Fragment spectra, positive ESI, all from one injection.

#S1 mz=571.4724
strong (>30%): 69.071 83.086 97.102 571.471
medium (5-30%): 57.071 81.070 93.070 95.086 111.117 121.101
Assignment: Best ion formula, uncertain: C37H63O4+. RT = 6.2 min.
Peaks:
  57.071: C4H9+
  69.071: C5H9+
  81.070: C6H9+
  83.086: C6H11+
  93.070: C7H9+
  95.086: C7H11+
  97.102: C7H13+
  111.117: C8H15+
  121.101: C9H13+
  571.471: C37H63O4+ precursor

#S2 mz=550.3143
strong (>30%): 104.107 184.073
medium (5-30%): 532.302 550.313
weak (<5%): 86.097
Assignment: Ion C26H49NO9P+, likely [M+H]+ of C26H48NO9P; structure open. Class: Glycerophospholipids. Confidence 0.85. RT = 5.9 min.
Peaks:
  86.097: C5H12N+
  104.107: C5H14NO+
  184.073: C5H15NO4P+
  550.313: C26H49NO9P+ precursor

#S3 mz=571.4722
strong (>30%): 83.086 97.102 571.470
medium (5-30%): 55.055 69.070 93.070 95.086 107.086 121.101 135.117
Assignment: Tentative formulas, best first: C37H63O4+ (80% of fragment height). Under C37H63O4+: peaks explained: 135.117 C10H15+, 121.101 C9H13+, 107.086 C8H11+, 97.102 C7H13+, 95.086 C7H11+, 93.070 C7H9+, 83.086 C6H11+, 69.070 C5H9+, 55.055 C4H7+. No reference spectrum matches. RT = 6.1 min

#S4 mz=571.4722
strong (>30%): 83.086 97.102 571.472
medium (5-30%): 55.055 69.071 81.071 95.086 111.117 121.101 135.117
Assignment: Best ion formula, uncertain: C37H63O4+. RT = 6.1 min.
Peaks:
  55.055: C4H7+
  69.071: C5H9+
  81.071: C6H9+
  83.086: C6H11+
  95.086: C7H11+
  97.102: C7H13+
  111.117: C8H15+
  121.101: C9H13+
  135.117: C10H15+
  571.472: C37H63O4+ precursor

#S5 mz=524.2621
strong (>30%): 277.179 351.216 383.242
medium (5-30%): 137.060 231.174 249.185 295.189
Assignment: Tentative formulas, best first: C28H39NNaO7+ (89% of fragment height). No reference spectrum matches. RT = 6.2 min

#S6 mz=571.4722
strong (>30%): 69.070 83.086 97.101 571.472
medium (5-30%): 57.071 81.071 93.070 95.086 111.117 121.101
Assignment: Best ion formula, uncertain: C37H63O4+. RT = 6.3 min.
Peaks:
  57.071: C4H9+
  69.070: C5H9+
  81.071: C6H9+
  83.086: C6H11+
  93.070: C7H9+
  95.086: C7H11+
  97.101: C7H13+
  111.117: C8H15+
  121.101: C9H13+
  571.472: C37H63O4+ precursor

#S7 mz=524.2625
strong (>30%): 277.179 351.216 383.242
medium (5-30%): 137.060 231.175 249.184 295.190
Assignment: Tentative formulas, best first: C28H39NNaO7+ (89% of fragment height). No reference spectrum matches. RT = 6.1 min

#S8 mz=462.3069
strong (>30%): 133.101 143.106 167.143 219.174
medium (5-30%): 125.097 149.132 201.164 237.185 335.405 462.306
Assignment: Ion C23H44NO8+, likely [M+NH4]+ of C23H40O8; structure open. Confidence 0.79. RT = 5.2 min.
Peaks:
  125.097: C8H13O+
  133.101: C10H13+
  143.106: C8H15O2+
  149.132: C11H17+
  167.143: C11H19O+
  201.164: C15H21+
  219.174: C15H23O+
  237.185: C15H25O2+
  462.306: C23H44NO8+ precursor

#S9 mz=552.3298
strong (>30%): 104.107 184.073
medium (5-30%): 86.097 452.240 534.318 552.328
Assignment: Tentatively the lipid LPC 18:2;O2 (C26H50NO9P, [M+H]+). Confidence 0.90. RT = 6.2 min.
Peaks:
  86.097: C5H12N+
  104.107: C5H14NO+
  184.073: C5H15NO4P+
  452.240: C20H39NO8P+
  552.328: C26H51NO9P+ precursor

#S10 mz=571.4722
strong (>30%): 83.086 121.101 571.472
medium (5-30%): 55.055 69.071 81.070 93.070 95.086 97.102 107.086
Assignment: Best ion formula, uncertain: C37H63O4+. RT = 6.1 min.
Peaks:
  55.055: C4H7+
  69.071: C5H9+
  81.070: C6H9+
  83.086: C6H11+
  93.070: C7H9+
  95.086: C7H11+
  97.102: C7H13+
  107.086: C8H11+
  121.101: C9H13+
  571.472: C37H63O4+ precursor

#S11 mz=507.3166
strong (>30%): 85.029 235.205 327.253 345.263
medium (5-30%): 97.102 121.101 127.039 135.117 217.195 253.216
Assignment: Best ion formula, uncertain: C25H47O10+. Confidence 0.77. RT = 5.2 min.
Peaks:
  85.029: C4H5O2+
  97.102: C7H13+
  121.101: C9H13+
  127.039: C6H7O3+
  135.117: C10H15+
  217.195: C16H25+
  327.253: C19H35O4+
  345.263: C19H37O5+

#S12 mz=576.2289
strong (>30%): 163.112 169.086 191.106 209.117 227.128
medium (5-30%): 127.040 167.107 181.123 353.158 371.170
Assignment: Low-mass fragments fit 127.040 C6H7O3+. No confident formula. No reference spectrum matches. RT = 4.8 min

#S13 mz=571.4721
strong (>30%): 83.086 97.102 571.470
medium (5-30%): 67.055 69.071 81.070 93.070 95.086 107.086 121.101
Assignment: Tentative formulas, best first: C37H63O4+ (85% of fragment height). Under C37H63O4+: peaks explained: 121.101 C9H13+, 107.086 C8H11+, 97.102 C7H13+, 95.086 C7H11+, 93.070 C7H9+, 83.086 C6H11+, 81.070 C6H9+, 69.071 C5H9+, 67.055 C5H7+. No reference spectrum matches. RT = 6.0 min

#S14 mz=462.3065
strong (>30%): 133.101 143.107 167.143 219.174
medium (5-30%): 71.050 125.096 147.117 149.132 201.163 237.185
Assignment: Ion C23H44NO8+, likely [M+NH4]+ of C23H40O8; structure open. Confidence 0.81. RT = 5.1 min.
Peaks:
  71.050: C4H7O+
  125.096: C8H13O+
  133.101: C10H13+
  143.107: C8H15O2+
  147.117: C11H15+
  149.132: C11H17+
  167.143: C11H19O+
  219.174: C15H23O+
  237.185: C15H25O2+

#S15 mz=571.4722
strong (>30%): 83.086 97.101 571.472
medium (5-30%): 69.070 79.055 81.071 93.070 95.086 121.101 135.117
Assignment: Best ion formula, uncertain: C37H63O4+. RT = 6.2 min.
Peaks:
  69.070: C5H9+
  79.055: C6H7+
  81.071: C6H9+
  83.086: C6H11+
  93.070: C7H9+
  95.086: C7H11+
  97.101: C7H13+
  121.101: C9H13+
  135.117: C10H15+
  571.472: C37H63O4+ precursor

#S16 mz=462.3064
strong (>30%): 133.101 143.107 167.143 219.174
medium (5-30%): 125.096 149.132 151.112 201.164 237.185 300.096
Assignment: Ion C23H44NO8+, likely [M+NH4]+ of C23H40O8; structure open. Confidence 0.79. RT = 5.1 min.
Peaks:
  125.096: C8H13O+
  133.101: C10H13+
  143.107: C8H15O2+
  149.132: C11H17+
  151.112: C10H15O+
  167.143: C11H19O+
  201.164: C15H21+
  219.174: C15H23O+
  237.185: C15H25O2+

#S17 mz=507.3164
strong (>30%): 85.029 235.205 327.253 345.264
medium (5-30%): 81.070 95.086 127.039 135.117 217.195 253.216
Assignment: Best ion formula, uncertain: C25H47O10+. Confidence 0.77. RT = 5.2 min.
Peaks:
  81.070: C6H9+
  85.029: C4H5O2+
  95.086: C7H11+
  127.039: C6H7O3+
  135.117: C10H15+
  217.195: C16H25+
  327.253: C19H35O4+
  345.264: C19H37O5+

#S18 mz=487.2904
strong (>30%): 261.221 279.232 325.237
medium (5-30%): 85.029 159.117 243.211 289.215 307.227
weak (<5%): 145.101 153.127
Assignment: Best ion formula, uncertain: C25H43O9+. Confidence 0.56. RT = 5.6 min.
Peaks:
  85.029: C4H5O2+
  145.101: C11H13+
  153.127: C10H17O+
  159.117: C12H15+
  243.211: C18H27+
  261.221: C18H29O+
  279.232: C18H31O2+
  307.227: C19H31O3+
  325.237: C19H33O4+

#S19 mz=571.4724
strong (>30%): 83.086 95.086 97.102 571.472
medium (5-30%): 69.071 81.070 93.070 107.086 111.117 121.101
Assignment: Best ion formula, uncertain: C37H63O4+. RT = 6.2 min.
Peaks:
  69.071: C5H9+
  81.070: C6H9+
  83.086: C6H11+
  93.070: C7H9+
  95.086: C7H11+
  97.102: C7H13+
  107.086: C8H11+
  111.117: C8H15+
  121.101: C9H13+
  571.472: C37H63O4+ precursor

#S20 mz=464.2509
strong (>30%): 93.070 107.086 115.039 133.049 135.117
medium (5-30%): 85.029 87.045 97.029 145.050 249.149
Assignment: Tentatively CC1(C)C2C=C(COC3OC(COC4OCC(O)(CO)C4O)C(O)C(O)C3O)CC1C2 or a related isomer (C21H34O10, [M+NH4]+). Class: Prenol lipids. Confidence 0.51. RT = 5.1 min.
Peaks:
  85.029: C4H5O2+
  87.045: C4H7O2+
  93.070: C7H9+
  97.029: C5H5O2+
  107.086: C8H11+
  115.039: C5H7O3+
  133.049: C5H9O4+
  135.117: C10H15+
  145.050: C6H9O4+
  249.149: C15H21O3+
Structure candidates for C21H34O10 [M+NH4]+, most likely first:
  CC1(C)C2CC=C(COC3OC(COC4OCC(O)(CO)C4O)C(O)C(O)C3O)C1C2 7%
  CC1(C)C2CC=C(COC3OC(COC4OC(CO)C(O)C4O)C(O)C(O)C3O)C1C2 6%
  CC1(C)C2C=C(COC3OC(COC4OCC(O)(CO)C4O)C(O)C(O)C3O)CC1C2 6%
  CC1(C)C2CC=C(COC3OC(COC4OCC(O)C(O)C4O)C(O)C(O)C3O)C1C2 5%
  not listed 76%

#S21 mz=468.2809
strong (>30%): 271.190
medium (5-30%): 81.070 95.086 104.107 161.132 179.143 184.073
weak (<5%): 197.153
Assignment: Tentative formulas, best first: C21H42NO10+ (81% of fragment height). Under C21H42NO10+: main product ions: 271.190 C15H27O4+, 197.153 C12H21O2+, 179.143 C12H19O+, 161.132 C12H17+, 95.086 C7H11+, 81.070 C6H9+. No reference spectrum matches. RT = 5.0 min

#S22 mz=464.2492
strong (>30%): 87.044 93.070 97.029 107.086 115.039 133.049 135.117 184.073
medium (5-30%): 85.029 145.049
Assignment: Low-mass fragments fit 135.117 C10H15+, 115.039 C5H7O3+, 107.086 C8H11+, 97.029 C5H5O2+, 93.070 C7H9+, 87.044 C4H7O2+, 85.029 C4H5O2+. No confident formula. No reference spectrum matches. RT = 5.3 min

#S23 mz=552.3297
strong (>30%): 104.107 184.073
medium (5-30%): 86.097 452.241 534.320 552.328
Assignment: Tentatively the lipid LPC 18:2;O2 (C26H50NO9P, [M+H]+). Confidence 0.90. RT = 6.2 min.
Peaks:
  86.097: C5H12N+
  104.107: C5H14NO+
  184.073: C5H15NO4P+
  452.241: C20H39NO8P+
  534.320: C26H49NO8P+ loss of H2O
  552.328: C26H51NO9P+ precursor

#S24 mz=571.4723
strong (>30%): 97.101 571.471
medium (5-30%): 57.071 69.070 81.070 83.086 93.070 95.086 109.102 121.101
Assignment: Best ion formula, uncertain: C37H63O4+. RT = 6.1 min.
Peaks:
  57.071: C4H9+
  69.070: C5H9+
  81.070: C6H9+
  83.086: C6H11+
  93.070: C7H9+
  95.086: C7H11+
  97.101: C7H13+
  109.102: C8H13+
  121.101: C9H13+
  571.471: C37H63O4+ precursor

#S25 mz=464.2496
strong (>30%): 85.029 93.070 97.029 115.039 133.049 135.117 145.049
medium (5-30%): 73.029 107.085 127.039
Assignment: Tentatively CC1(C)C2C=C(COC3OC(COC4OCC(O)(CO)C4O)C(O)C(O)C3O)CC1C2 or a related isomer (C21H34O10, [M+NH4]+). Class: Prenol lipids. Confidence 0.51. RT = 5.3 min.
Peaks:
  73.029: C3H5O2+
  85.029: C4H5O2+
  93.070: C7H9+
  97.029: C5H5O2+
  107.085: C8H11+
  115.039: C5H7O3+
  127.039: C6H7O3+
  133.049: C5H9O4+
  135.117: C10H15+
  145.049: C6H9O4+
Structure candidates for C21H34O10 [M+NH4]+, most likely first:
  CC1(C)C2CC=C(COC3OC(COC4OCC(O)(CO)C4O)C(O)C(O)C3O)C1C2 7%
  CC1(C)C2CC=C(COC3OC(COC4OC(CO)C(O)C4O)C(O)C(O)C3O)C1C2 6%
  CC1(C)C2C=C(COC3OC(COC4OCC(O)(CO)C4O)C(O)C(O)C3O)CC1C2 6%
  CC1(C)C2CC=C(COC3OC(COC4OCC(O)C(O)C4O)C(O)C(O)C3O)C1C2 5%
  not listed 76%

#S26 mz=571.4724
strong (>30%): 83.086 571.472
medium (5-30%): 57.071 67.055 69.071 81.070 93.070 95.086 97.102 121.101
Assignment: Best ion formula, uncertain: C37H63O4+. RT = 6.1 min.
Peaks:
  57.071: C4H9+
  67.055: C5H7+
  69.071: C5H9+
  81.070: C6H9+
  83.086: C6H11+
  93.070: C7H9+
  95.086: C7H11+
  97.102: C7H13+
  121.101: C9H13+
  571.472: C37H63O4+ precursor

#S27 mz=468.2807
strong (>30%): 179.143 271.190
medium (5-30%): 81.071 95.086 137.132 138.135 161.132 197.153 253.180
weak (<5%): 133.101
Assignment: Low-mass fragments fit 95.086 C7H11+, 81.071 C6H9+. No confident formula. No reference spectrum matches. RT = 5.1 min

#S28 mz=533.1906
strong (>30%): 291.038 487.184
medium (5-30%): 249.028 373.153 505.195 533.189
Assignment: Tentative formulas, best first: C27H30N2NaO8+ (78% of fragment height). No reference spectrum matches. RT = 5.1 min

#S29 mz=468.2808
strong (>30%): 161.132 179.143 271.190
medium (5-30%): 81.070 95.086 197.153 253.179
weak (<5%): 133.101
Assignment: Low-mass fragments fit 161.132 C12H17+, 95.086 C7H11+, 81.070 C6H9+. No confident formula. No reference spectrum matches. RT = 5.1 min

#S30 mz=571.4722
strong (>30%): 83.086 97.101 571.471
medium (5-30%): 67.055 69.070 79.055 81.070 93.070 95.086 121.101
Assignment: Best ion formula, uncertain: C37H63O4+. RT = 6.2 min.
Peaks:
  67.055: C5H7+
  69.070: C5H9+
  79.055: C6H7+
  81.070: C6H9+
  83.086: C6H11+
  93.070: C7H9+
  95.086: C7H11+
  97.101: C7H13+
  121.101: C9H13+
  571.471: C37H63O4+ precursor

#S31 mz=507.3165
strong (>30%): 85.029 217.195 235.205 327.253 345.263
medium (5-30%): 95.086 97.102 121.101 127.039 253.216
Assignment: Best ion formula, uncertain: C25H47O10+. Confidence 0.77. RT = 5.2 min.
Peaks:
  85.029: C4H5O2+
  95.086: C7H11+
  97.102: C7H13+
  121.101: C9H13+
  127.039: C6H7O3+
  217.195: C16H25+
  235.205: C16H27O+
  345.263: C19H37O5+

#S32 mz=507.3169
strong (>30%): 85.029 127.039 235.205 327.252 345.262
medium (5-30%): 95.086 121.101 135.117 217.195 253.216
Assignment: Best ion formula, uncertain: C25H47O10+. Confidence 0.77. RT = 5.2 min.
Peaks:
  85.029: C4H5O2+
  95.086: C7H11+
  121.101: C9H13+
  127.039: C6H7O3+
  135.117: C10H15+
  217.195: C16H25+
  253.216: C16H29O2+

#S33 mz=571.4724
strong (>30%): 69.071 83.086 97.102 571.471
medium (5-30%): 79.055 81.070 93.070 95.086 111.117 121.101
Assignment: Best ion formula, uncertain: C37H63O4+. RT = 6.3 min.
Peaks:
  69.071: C5H9+
  79.055: C6H7+
  81.070: C6H9+
  83.086: C6H11+
  93.070: C7H9+
  95.086: C7H11+
  97.102: C7H13+
  111.117: C8H15+
  121.101: C9H13+
  571.471: C37H63O4+ precursor

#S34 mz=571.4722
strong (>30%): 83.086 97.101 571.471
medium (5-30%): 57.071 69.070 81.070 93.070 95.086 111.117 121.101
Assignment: Best ion formula, uncertain: C37H63O4+. RT = 6.2 min.
Peaks:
  57.071: C4H9+
  69.070: C5H9+
  81.070: C6H9+
  83.086: C6H11+
  93.070: C7H9+
  95.086: C7H11+
  97.101: C7H13+
  111.117: C8H15+
  121.101: C9H13+
  571.471: C37H63O4+ precursor

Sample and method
Species: Rhus aromatica
MS platform: Orbitrap Fusion
Study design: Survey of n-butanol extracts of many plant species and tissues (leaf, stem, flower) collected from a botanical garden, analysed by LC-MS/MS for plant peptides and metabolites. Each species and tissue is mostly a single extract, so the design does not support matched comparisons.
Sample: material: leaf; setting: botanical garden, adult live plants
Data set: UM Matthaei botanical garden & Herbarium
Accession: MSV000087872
